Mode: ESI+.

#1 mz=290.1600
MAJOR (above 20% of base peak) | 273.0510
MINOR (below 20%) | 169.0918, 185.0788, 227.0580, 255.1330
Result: Ion formula C13H24NO6+; adduct and structure open. This scan alone may not settle the call. Much of the strong signal is not assigned to this ion. RT 215 s.

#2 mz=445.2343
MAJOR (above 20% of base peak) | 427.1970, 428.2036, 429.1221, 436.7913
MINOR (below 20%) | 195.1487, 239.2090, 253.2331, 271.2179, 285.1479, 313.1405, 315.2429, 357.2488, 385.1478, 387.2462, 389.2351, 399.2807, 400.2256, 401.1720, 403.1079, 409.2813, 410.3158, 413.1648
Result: Best ion formula, uncertain: C24H33N2O6+. This scan alone may not settle the call. RT 222 s.

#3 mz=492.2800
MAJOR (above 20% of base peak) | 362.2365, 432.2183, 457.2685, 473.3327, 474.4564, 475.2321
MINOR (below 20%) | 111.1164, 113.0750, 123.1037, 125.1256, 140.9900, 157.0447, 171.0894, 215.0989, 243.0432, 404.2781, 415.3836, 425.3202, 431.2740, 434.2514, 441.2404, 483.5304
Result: Best ion formula, uncertain: C23H42NO10+. This scan alone may not settle the call. RT 225 s.

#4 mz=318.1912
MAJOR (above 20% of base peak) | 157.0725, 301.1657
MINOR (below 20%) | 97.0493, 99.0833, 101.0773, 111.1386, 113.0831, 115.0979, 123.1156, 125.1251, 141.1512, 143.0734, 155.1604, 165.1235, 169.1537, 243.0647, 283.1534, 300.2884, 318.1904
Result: Best ion formula, uncertain: C15H28NO6+. This scan alone may not settle the call. RT 231 s.
Peak formulas, by exact mass: 283.1534 C15H23O5+ (H2O + NH3 lost) | 301.1657 C15H25O6+ (NH3 lost) | 318.1904 C15H28NO6+ (precursor)

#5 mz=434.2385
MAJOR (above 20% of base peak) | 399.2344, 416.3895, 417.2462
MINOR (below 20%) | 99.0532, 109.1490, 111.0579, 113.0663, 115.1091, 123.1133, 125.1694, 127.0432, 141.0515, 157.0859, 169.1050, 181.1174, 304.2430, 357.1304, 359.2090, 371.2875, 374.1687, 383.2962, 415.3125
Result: Best ion formula, uncertain: C20H36NO9+. This scan alone may not settle the call. Much of the strong signal is not assigned to this ion. RT 234 s.

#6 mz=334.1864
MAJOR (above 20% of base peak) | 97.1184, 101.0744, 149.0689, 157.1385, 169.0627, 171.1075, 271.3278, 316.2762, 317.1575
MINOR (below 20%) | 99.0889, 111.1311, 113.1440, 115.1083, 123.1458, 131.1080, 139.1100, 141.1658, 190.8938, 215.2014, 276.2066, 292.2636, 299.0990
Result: Best ion formula, uncertain: C15H28NO7+. This scan alone may not settle the call. RT 242 s.

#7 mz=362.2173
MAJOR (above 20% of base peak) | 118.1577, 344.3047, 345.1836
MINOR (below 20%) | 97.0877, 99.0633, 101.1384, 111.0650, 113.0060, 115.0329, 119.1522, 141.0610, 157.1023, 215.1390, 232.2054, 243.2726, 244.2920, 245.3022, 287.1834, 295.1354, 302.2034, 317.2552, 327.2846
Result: Ion formula C17H32NO7+; adduct and structure open. This scan alone may not settle the call. Much of the strong signal is not assigned to this ion. RT 243 s.

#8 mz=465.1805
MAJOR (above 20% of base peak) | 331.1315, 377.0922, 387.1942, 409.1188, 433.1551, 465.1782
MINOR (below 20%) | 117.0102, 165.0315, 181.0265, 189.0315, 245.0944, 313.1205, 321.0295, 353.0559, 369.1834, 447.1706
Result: Mass differences fit CH4O to 433.1551, C4H8 to 409.1188. Candidate ion formulas, none certain: C20H35O8P2+ 0.54. If right, neutral C20H34O8P2, [M+H]+. Under C20H35O8P2+: main product ions: 447.1706 C20H33O7P2+, 433.1551 C19H31O7P2+, 409.1188 C16H27O8P2+, 377.0922 C15H23O7P2+, 369.1834 C19H30O5P+, 353.0559 C12H19O8P2+, 321.0295 C11H15O7P2+, 313.1205 C15H22O5P+, 245.0944 C11H18O4P+, 189.0315 C7H10O4P+, 181.0265 C5H10O5P+, 165.0315 C5H10O4P+. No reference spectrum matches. RT 245 s.

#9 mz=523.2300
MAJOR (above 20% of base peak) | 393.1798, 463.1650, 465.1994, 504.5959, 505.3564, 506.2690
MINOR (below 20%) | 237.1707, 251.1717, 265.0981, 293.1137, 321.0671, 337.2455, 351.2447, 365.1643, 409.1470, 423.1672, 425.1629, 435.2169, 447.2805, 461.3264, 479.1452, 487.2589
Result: Best ion formula, uncertain: C28H36NaO8+. This scan alone may not settle the call. RT 246 s.

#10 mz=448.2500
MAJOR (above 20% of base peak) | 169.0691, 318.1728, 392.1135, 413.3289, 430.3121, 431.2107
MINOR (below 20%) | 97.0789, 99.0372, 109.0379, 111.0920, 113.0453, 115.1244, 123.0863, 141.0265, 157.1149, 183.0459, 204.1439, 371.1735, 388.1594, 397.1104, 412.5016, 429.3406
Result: Low-mass fragments fit 111.0920 C6H11N2+. No confident formula. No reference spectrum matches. RT 251 s.

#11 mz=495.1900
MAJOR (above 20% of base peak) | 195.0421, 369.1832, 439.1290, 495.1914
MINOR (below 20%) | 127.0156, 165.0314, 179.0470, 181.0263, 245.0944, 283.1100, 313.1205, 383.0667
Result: Mass differences fit C4H8 to 439.1290. Candidate ion formulas, none certain: C21H37O9P2+ 0.73. If right, neutral C21H36O9P2, [M+H]+. Under C21H37O9P2+: assigned ions: 439.1290 C17H29O9P2+, 383.0667 C13H21O9P2+, 369.1832 C19H30O5P+, 313.1205 C15H22O5P+, 283.1100 C14H20O4P+, 245.0944 C11H18O4P+, 195.0421 C6H12O5P+, 181.0263 C5H10O5P+, 165.0314 C5H10O4P+. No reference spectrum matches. RT 260 s.

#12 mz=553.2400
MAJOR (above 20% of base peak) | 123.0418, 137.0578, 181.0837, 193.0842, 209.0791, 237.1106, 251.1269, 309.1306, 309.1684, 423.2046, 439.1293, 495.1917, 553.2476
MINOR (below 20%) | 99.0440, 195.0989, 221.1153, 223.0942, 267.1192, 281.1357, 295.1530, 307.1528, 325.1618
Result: No confident formula. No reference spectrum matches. RT 261 s.

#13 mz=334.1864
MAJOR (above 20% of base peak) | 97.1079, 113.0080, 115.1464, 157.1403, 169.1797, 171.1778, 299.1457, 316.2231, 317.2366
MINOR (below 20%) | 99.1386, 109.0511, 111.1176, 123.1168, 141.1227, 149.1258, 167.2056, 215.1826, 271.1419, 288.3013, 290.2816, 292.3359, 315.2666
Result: Ion formula C15H28NO7+; adduct and structure open. This scan alone may not settle the call. RT 265 s.

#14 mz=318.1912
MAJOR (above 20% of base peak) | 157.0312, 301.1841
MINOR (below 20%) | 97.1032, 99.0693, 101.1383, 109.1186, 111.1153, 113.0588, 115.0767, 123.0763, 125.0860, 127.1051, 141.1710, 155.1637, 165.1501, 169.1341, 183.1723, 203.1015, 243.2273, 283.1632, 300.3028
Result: Ion formula C15H28NO6+; adduct and structure open. This scan alone may not settle the call. Much of the strong signal is not assigned to this ion. RT 266 s.

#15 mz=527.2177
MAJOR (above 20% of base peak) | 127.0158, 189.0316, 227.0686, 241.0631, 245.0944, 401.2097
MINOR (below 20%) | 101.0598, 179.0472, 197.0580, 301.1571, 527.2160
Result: Likely formula C22H40O10P2 ([M+H]+, ion C22H41O10P2+). RT 271 s.
Possible structures for C22H40O10P2 [M+H]+ (probability): COP(=O)(OC)OCC(CO)(CO)COP(=O)(OC)Oc1ccc(C(C)(C)C)cc1C(C)(C)C (in silico) 14% | something else 86%
Peak formulas, by exact mass: 127.0158 C2H8O4P+ | 179.0472 C6H12O4P+ | 189.0316 C7H10O4P+ | 197.0580 C6H14O5P+ | 227.0686 C7H16O6P+ | 241.0631 C11H14O4P+ | 245.0944 C11H18O4P+ | 401.2097 C20H34O6P+ | 527.2160 C22H41O10P2+ (precursor)

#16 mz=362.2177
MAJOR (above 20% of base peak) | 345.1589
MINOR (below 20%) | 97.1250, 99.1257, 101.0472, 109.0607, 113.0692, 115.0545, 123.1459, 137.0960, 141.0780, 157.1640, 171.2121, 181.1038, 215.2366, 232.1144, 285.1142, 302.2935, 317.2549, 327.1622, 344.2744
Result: Ion formula C17H32NO7+; adduct and structure open. This scan alone may not settle the call. Much of the strong signal is not assigned to this ion. RT 274 s.

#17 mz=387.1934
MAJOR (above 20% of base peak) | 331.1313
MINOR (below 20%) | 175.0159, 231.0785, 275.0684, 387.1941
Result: Mass differences fit C4H8 to 331.1313. Candidate ion formulas, none certain: C19H32O6P+ 0.42. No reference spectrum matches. RT 278 s.

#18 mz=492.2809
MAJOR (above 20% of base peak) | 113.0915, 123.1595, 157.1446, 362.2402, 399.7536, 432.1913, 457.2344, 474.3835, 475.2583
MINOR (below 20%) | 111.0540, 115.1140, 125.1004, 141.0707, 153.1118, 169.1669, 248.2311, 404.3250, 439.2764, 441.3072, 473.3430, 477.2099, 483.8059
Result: Best ion formula, uncertain: C23H42NO10+. This scan alone may not settle the call. RT 286 s.

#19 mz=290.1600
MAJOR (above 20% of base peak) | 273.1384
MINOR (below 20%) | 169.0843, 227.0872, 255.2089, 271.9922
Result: Ion formula C13H24NO6+; adduct and structure open. This scan alone may not settle the call. Much of the strong signal is not assigned to this ion. RT 296 s.

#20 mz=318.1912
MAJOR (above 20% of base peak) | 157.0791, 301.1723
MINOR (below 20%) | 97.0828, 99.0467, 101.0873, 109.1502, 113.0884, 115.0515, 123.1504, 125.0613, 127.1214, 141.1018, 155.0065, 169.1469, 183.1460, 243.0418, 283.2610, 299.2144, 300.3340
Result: Ion formula C15H28NO6+; adduct and structure open. This scan alone may not settle the call. Much of the strong signal is not assigned to this ion. RT 298 s.

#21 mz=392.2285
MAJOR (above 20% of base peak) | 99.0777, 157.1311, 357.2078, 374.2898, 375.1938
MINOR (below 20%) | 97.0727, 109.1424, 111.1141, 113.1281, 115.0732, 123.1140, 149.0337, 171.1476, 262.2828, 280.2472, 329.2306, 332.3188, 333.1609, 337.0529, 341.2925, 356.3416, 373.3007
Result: Best ion formula, uncertain: C18H34NO8+. This scan alone may not settle the call. Much of the strong signal is not assigned to this ion. RT 299 s.

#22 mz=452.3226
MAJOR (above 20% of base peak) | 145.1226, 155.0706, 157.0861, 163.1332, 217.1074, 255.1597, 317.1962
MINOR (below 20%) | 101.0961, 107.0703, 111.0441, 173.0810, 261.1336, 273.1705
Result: [M+NH4]+ of C22H42O8, probably Bis[2-(2-butoxyethoxy)ethyl] hexandioate, CCCCOCCOCCOC(=O)CCCCC(=O)OCCOCCOCCCC. RT 299 s.
Possible structures for C22H42O8 [M+NH4]+ (probability): Bis[2-(2-butoxyethoxy)ethyl] hexandioate, CCCCOCCOCCOC(=O)CCCCC(=O)OCCOCCOCCCC 72% | bis[2-[2-(2-methylpropoxy)ethoxy]ethyl] hexanedioate, CC(C)COCCOCCOC(=O)CCCCC(=O)OCCOCCOCC(C)C 7% | bis[2-(2-butoxyethoxy)ethyl] 3-methylpentanedioate, CCCCOCCOCCOC(=O)CC(C)CC(=O)OCCOCCOCCCC 3% | something else 18%
Peak formulas, by exact mass: 107.0703 C4H11O3+ | 111.0441 C6H7O2+ | 145.1226 C8H17O2+ (piece *CCOCCOCCCC) | 155.0706 C8H11O3+ | 157.0861 C8H13O3+ | 163.1332 C8H19O3+ (piece *OCCOCCOCCCC) | 173.0810 C8H13O4+ | 217.1074 C10H17O5+

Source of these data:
Organism: Homo sapiens
Acquired on: LTQ Velos ETD
Material: blood plasma
Method: LC-MS/MS lipidomics, positive mode
Project: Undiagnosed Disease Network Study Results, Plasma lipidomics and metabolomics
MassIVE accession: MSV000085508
